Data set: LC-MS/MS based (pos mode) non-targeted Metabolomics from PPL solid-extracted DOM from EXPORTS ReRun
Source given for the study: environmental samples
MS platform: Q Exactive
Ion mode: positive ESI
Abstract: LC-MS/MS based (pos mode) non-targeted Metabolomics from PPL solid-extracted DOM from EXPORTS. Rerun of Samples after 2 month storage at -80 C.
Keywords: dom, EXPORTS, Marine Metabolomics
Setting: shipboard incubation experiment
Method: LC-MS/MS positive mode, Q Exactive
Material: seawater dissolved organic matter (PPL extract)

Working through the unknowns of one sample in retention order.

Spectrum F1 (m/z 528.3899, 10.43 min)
top (over 50%): 74.097 [C4H12N+]
high (15 to 50%): 217.111 [C13H15NO2+•]
mid (4 to 15%): 57.071 [C4H9+] / 80.948 / 217.085 / 303.311 / 303.346
low (up to 4%): 82.945 / 158.145 / 436.071
Best ion formula, uncertain: C29H54NO7+. Another ion of the same compound would help confirm this.

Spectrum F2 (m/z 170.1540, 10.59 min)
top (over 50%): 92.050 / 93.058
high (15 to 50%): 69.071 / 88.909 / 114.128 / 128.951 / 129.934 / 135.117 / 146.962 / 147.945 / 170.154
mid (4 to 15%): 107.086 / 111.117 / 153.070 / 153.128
Likely formula C10H19NO ([M+H]+, ion C10H20NO+).

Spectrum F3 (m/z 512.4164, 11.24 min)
top (over 50%): 74.097 / 89.060 [C4H9O2+]
high (15 to 50%): 133.086 [C6H13O3+] / 183.163
mid (4 to 15%): 57.071 [C4H9+] / 113.070 / 237.828 / 340.255
Best ion formula, uncertain: C26H58NO8+.

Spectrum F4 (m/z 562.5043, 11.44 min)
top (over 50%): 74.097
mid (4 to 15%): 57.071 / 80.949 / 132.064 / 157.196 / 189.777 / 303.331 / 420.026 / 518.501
Tentative formulas, best first: C32H68NO6+ (score 0.56, explains 40%). Under C32H68NO6+: main product ions: 157.196 C11H25+, 57.071 C4H9+.

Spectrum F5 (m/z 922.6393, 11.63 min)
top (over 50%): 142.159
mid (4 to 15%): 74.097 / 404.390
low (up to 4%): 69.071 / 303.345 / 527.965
Fragments with one fitting formula: 142.159 C9H20N+, 74.097 C4H12N+.

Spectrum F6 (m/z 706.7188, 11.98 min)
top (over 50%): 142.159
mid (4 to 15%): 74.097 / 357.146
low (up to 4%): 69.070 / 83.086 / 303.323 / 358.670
Tentative formulas, best first: C45H92N3O2+ (score 0.56, explains 65%). Under C45H92N3O2+: assigned ions: 142.159 C9H20N+, 74.097 C4H12N+.

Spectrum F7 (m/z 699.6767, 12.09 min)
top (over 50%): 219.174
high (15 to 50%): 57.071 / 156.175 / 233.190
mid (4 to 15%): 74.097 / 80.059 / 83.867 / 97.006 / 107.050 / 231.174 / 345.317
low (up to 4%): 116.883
Fragments with one fitting formula: 156.175 C10H22N+, 107.050 C7H7O+, 74.097 C4H12N+, 57.071 C4H9+.

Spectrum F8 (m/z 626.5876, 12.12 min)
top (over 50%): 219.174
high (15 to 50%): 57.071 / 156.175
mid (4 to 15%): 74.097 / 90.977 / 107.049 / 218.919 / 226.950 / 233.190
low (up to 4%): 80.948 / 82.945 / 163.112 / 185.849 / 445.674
Fragments with one fitting formula: 156.175 C10H22N+, 107.049 C7H7O+, 74.097 C4H12N+.
